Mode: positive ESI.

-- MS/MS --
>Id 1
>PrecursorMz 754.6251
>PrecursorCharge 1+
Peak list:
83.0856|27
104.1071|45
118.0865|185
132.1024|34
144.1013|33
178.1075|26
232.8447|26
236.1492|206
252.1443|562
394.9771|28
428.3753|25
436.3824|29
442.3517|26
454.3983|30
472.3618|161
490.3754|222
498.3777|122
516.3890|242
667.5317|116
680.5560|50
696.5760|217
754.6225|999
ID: Low-mass fragments fit 118.0865 C5H12NO2+, 104.1071 C5H14NO+. Formula candidates: C44H84NO8+ (89% of fragment height). Retention 11.5 min.

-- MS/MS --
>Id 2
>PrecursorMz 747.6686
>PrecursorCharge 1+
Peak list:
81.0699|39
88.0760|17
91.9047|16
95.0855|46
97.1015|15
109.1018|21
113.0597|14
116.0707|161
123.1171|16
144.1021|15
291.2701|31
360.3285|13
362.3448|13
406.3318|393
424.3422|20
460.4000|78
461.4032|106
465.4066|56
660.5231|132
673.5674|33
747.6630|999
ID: Low-mass fragments fit 116.0707 C5H10NO2+, 109.1018 C8H13+. Retention 11.5 min.

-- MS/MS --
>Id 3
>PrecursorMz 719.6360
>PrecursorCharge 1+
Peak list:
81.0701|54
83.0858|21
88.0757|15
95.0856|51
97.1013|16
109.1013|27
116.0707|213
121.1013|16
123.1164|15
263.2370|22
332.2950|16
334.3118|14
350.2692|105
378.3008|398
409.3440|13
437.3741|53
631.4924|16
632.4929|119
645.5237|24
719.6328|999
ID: Low-mass fragments fit 116.0707 C5H10NO2+, 83.0858 C6H11+. Retention 11.5 min.

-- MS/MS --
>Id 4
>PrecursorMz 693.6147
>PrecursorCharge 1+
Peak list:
81.0702|16
83.0858|38 C6H11+
95.0854|19
97.1012|33 C7H13+
115.0867|47 C5H11N2O+
116.0706|222 C5H10NO2+
121.1012|25 C9H13+
129.1022|25 C6H13N2O+
135.1171|18
237.2213|40 C16H29O+
306.2794|22 C20H36NO+
308.2951|19
352.2849|532 C21H38NO3+
411.3583|72 C24H47N2O3+
606.5149|22 C37H68NO5+ (C5H13N lost)
693.6143|999 C42H81N2O5+ (precursor)
ID: C42H81N2O5+; most likely C42H80N2O5 as [M+H]+. No structure assigned. This scan alone may not settle the call. Retention 11.3 min.
Possible structures for C42H80N2O5 [M+H]+ (probability): CCCCCCCCC=CCCCCCCCC(=O)OC(CCCCCCCCCC)CCCCCCCC(=O)NC(CCCN)C(=O)O, p=0.10; CCCCCCCCC=CCCCCCCCC(=O)OC(CCCCCCCCCCCCCCCC)CC(=O)NC(CCCN)C(=O)O (in silico), p=0.05; CCCCCCCCCCCCCCCC(CC(=O)NC(CCCN)C(=O)O)OC(=O)CCCCCCCCCC1CC1CCCCCC, p=0.03; not listed, p=0.82

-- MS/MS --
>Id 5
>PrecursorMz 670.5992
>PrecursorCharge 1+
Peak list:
144.1021|95 C7H14NO2+
162.1130|45 C7H16NO3+
236.1497|151 C10H22NO5+
432.3703|51 C24H50NO5+
446.3860|915 C25H52NO5+
460.3674|49 C25H50NO6+
670.5980|999 C40H80NO6+ (precursor)
ID: Best ion formula, uncertain: C40H80NO6+. Retention 11.4 min.

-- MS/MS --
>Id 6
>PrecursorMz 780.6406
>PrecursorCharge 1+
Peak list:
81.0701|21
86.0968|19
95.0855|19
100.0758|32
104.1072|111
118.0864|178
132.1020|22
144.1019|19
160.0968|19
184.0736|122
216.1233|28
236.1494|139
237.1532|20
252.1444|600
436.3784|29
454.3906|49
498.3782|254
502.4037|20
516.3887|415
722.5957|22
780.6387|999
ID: Low-mass fragments fit 118.0864 C5H12NO2+, 104.1072 C5H14NO+. Retention 11.4 min.

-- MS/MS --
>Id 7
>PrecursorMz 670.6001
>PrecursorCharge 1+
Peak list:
144.1020|91 C7H14NO2+
162.1131|31
236.1494|182 C10H22NO5+
428.3363|36
432.3708|50 C24H50NO5+
442.3563|31
446.3851|948 C25H52NO5+
460.3667|35
670.5981|999 C40H80NO6+ (precursor)
ID: Best ion formula, uncertain: C40H80NO6+. Retention 11.5 min.

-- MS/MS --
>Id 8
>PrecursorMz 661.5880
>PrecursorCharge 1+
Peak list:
115.0867|999 C5H11N2O+
141.0657|46 C6H9N2O2+
351.3008|73 C21H39N2O2+
361.3216|80 C23H41N2O+
379.3324|321 C23H43N2O2+
397.3426|121 C23H45N2O3+
ID: C41H77N2O4+; most likely C41H76N2O4 as [M+H]+. No structure assigned. Retention 11.3 min.
Possible structures for C41H76N2O4 [M+H]+ (probability): CCCCCCCCC=CCCCCCCCC(=O)OC(CCCCCCCCCCCCCCC)CC(=O)NC1CCCNC1=O (in silico), p=0.12; not listed, p=0.88

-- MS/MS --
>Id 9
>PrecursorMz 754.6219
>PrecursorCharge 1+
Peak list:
81.0699|30 C6H9+
91.9046|46
100.0757|25
104.1070|61
118.0863|154
132.1021|21
144.1022|36
154.8683|18
216.1229|27 C10H18NO4+
236.1489|154 C10H22NO5+
237.1534|29
252.1444|525 C10H22NO6+
428.3796|27
460.3604|41 C25H50NO6+
472.3627|178 C26H50NO6+
490.3755|224 C26H52NO7+
498.3774|137 C28H52NO6+
516.3902|240 C28H54NO7+
667.5327|62
696.5792|176 C41H78NO7+ (C3H6O lost)
754.6224|999 C44H84NO8+ (precursor)
ID: Best ion formula, uncertain: C44H84NO8+. This scan alone may not settle the call. Retention 11.3 min.

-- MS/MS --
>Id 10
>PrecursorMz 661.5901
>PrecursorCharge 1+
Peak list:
115.0867|999 C5H11N2O+
141.0662|43 C6H9N2O2+
265.2524|38
333.3281|32
351.2997|75 C21H39N2O2+
361.3218|65 C23H41N2O+
379.3321|283 C23H43N2O2+
397.3430|133 C23H45N2O3+
ID: C41H77N2O4+; most likely C41H76N2O4 as [M+H]+. No structure assigned. Retention 11.3 min.
Possible structures for C41H76N2O4 [M+H]+ (probability): CCCCCCCCC=CCCCCCCCC(=O)OC(CCCCCCCCCCCCCCC)CC(=O)NC1CCCNC1=O (in silico), p=0.12; not listed, p=0.88

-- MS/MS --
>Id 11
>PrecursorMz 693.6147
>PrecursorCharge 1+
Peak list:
81.0701|19
83.0857|36 C6H11+
95.0856|20
97.1014|33 C7H13+
115.0867|73 C5H11N2O+
116.0707|216 C5H10NO2+
121.1013|16
129.1024|24 C6H13N2O+
135.1168|20
237.2219|34 C16H29O+
306.2797|20 C20H36NO+
308.2933|18
352.2849|510 C21H38NO3+
379.3319|18
411.3576|63 C24H47N2O3+
606.5172|28
693.6144|999 C42H81N2O5+ (precursor)
ID: C42H81N2O5+; most likely C42H80N2O5 as [M+H]+. No structure assigned. Class: Carboxylic acids and derivatives. This scan alone may not settle the call. Retention 11.5 min.
Possible structures for C42H80N2O5 [M+H]+ (probability): CCCCCCCCC=CCCCCCCCC(=O)OC(CCCCCCCCCC)CCCCCCCC(=O)NC(CCCN)C(=O)O, p=0.12; CCCCCCCCC=CCCCCCCCC(=O)OC(CCCCCCCCCCCCCCCC)CC(=O)NC(CCCN)C(=O)O (in silico), p=0.05; CCCCCCCCCCCCCCCC(CC(=O)NC(CCCN)C(=O)O)OC(=O)CCCCCCCCCC1CC1CCCCCC, p=0.04; not listed, p=0.79

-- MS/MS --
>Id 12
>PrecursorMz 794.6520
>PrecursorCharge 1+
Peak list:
84.0807|30 C5H10N+
91.9021|41
91.9071|33
95.0856|41 C7H11+
100.0758|26
104.1069|53 C5H14NO+
118.0864|224 C5H12NO2+
184.0733|44
216.1248|34 C10H18NO4+
236.1499|94 C10H22NO5+
252.1443|717 C10H22NO6+
436.3821|27
454.3906|49 C27H52NO4+
465.0723|30
468.4063|32 C28H54NO4+
498.3831|124 C28H52NO6+
512.3975|112 C29H54NO6+
516.3891|349 C28H54NO7+
530.4051|167 C29H56NO7+
650.5409|27
707.5217|72
794.6543|999 C47H88NO8+ (precursor)
ID: Best ion formula, uncertain: C47H88NO8+. Retention 11.4 min.

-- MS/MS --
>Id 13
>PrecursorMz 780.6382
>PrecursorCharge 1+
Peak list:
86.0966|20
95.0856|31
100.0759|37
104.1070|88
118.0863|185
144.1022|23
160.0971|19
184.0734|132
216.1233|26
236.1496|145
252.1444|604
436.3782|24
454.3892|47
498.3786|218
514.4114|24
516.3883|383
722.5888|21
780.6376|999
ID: Low-mass fragments fit 118.0863 C5H12NO2+, 104.1070 C5H14NO+. Retention 11.3 min.

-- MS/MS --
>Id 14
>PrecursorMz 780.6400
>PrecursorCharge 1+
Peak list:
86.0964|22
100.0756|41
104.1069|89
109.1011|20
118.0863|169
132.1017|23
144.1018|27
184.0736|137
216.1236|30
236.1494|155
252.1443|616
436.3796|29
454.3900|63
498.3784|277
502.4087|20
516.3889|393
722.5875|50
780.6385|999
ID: Low-mass fragments fit 118.0863 C5H12NO2+, 104.1069 C5H14NO+. Retention 11.5 min.

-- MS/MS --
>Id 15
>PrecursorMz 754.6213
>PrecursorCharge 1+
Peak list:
91.9050|42
104.1070|73
107.0844|29 C8H11+
118.0864|167
144.1020|23
160.0972|27 C7H14NO3+
234.8461|24
236.1492|222 C10H22NO5+
252.1443|543 C10H22NO6+
460.3616|30 C25H50NO6+
472.3638|148 C26H50NO6+
488.3903|24 C27H54NO6+
490.3734|167 C26H52NO7+
498.3800|146 C28H52NO6+
516.3868|211 C28H54NO7+
599.1089|29
658.7618|28
667.0289|26
667.5266|166
680.5587|56
696.5796|178 C41H78NO7+ (C3H6O lost)
754.6219|999 C44H84NO8+ (precursor)
ID: Best ion formula, uncertain: C44H84NO8+. This scan alone may not settle the call. Retention 11.5 min.

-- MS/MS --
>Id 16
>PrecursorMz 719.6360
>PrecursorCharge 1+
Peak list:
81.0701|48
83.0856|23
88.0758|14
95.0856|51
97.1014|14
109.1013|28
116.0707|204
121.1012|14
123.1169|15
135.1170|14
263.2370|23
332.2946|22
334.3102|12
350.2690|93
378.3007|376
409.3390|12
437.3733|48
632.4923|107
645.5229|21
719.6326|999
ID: Low-mass fragments fit 116.0707 C5H10NO2+, 83.0856 C6H11+. Retention 11.4 min.

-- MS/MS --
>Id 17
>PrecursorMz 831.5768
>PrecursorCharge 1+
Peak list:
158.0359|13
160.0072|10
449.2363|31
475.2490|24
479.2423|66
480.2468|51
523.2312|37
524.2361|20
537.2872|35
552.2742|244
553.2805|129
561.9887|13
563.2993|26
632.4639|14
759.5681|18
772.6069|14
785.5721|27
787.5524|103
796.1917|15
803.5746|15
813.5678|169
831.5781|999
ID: Neutral losses: H2O to 813.5678, CH2O2 to 785.5721. Retention 11.5 min.

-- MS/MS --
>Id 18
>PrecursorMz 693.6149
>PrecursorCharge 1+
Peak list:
81.0702|24 C6H9+
83.0857|38 C6H11+
95.0856|21
97.1012|35 C7H13+
115.0867|56 C5H11N2O+
116.0707|238 C5H10NO2+
121.1015|21
129.1022|22 C6H13N2O+
135.1167|23 C10H15+
237.2211|37 C16H29O+
306.2804|27 C20H36NO+
308.2954|20
352.2849|533 C21H38NO3+
411.3583|69 C24H47N2O3+
606.5112|26 C37H68NO5+ (C5H13N lost)
619.5467|17
693.6143|999 C42H81N2O5+ (precursor)
ID: C42H81N2O5+; most likely C42H80N2O5 as [M+H]+. No structure assigned. Class: Carboxylic acids and derivatives. This scan alone may not settle the call. Retention 11.4 min.
Possible structures for C42H80N2O5 [M+H]+ (probability): CCCCCCCCC=CCCCCCCCC(=O)OC(CCCCCCCCCC)CCCCCCCC(=O)NC(CCCN)C(=O)O, p=0.12; CCCCCCCCC=CCCCCCCCC(=O)OC(CCCCCCCCCCCCCCCC)CC(=O)NC(CCCN)C(=O)O (in silico), p=0.05; CCCCCCCCCCCCCCCC(CC(=O)NC(CCCN)C(=O)O)OC(=O)CCCCCCCCCC1CC1CCCCCC, p=0.04; not listed, p=0.79

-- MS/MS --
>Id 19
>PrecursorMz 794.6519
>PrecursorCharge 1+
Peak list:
81.0703|34 C6H9+
91.9049|54
95.0856|31 C7H11+
100.0754|33 C5H10NO+
104.1068|68 C5H14NO+
118.0860|236 C5H12NO2+
136.1752|36
184.0737|47
194.7848|33
198.9746|61
236.1489|76 C10H22NO5+
252.1444|605 C10H22NO6+
454.3832|36
498.3784|162 C28H52NO6+
500.3974|46 C28H54NO6+
508.4622|33
512.3937|120 C29H54NO6+
516.3909|323 C28H54NO7+
530.4036|131 C29H56NO7+
592.7751|33
707.5205|61
794.6531|999 C47H88NO8+ (precursor)
ID: Best ion formula, uncertain: C47H88NO8+. Retention 11.6 min.

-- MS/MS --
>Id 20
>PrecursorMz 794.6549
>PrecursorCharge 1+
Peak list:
86.8912|20
93.0707|25 C7H9+
97.1017|25 C7H13+
104.1070|86 C5H14NO+
118.0862|169 C5H12NO2+
119.1240|20
160.0969|30 C7H14NO3+
160.1266|21
178.1071|28 C7H16NO4+
184.0743|49 C12H10NO+
236.1499|68 C10H22NO5+
252.1444|616 C10H22NO6+
365.1410|23
379.8377|23
454.3961|25
498.3787|153 C28H52NO6+
512.3966|73 C29H54NO6+
516.3896|258 C28H54NO7+
530.4036|113 C29H56NO7+
707.5234|34
736.6146|30 C44H82NO7+ (C3H6O lost)
794.6521|999 C47H88NO8+ (precursor)
ID: Best ion formula, uncertain: C47H88NO8+. Retention 11.5 min.

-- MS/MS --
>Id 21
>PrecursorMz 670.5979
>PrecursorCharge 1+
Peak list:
144.1018|78 C7H14NO2+
162.1129|34
236.1495|226 C10H22NO5+
428.3359|31
432.3701|47 C24H50NO5+
442.3540|39
446.3862|991 C25H52NO5+
460.3668|48 C25H50NO6+
670.5972|999 C40H80NO6+ (precursor)
ID: Best ion formula, uncertain: C40H80NO6+. Retention 11.3 min.

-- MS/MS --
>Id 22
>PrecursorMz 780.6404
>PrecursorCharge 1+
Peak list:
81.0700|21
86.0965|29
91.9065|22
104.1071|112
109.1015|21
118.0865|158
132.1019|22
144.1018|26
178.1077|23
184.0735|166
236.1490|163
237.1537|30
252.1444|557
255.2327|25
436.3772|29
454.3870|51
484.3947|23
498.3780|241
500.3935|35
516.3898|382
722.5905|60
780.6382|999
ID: Low-mass fragments fit 118.0865 C5H12NO2+, 104.1071 C5H14NO+, 86.0965 C5H12N+. Retention 11.6 min.

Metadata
Mass spectrometer: Q Exactive
Sample metadata: run type: blank
Dataset: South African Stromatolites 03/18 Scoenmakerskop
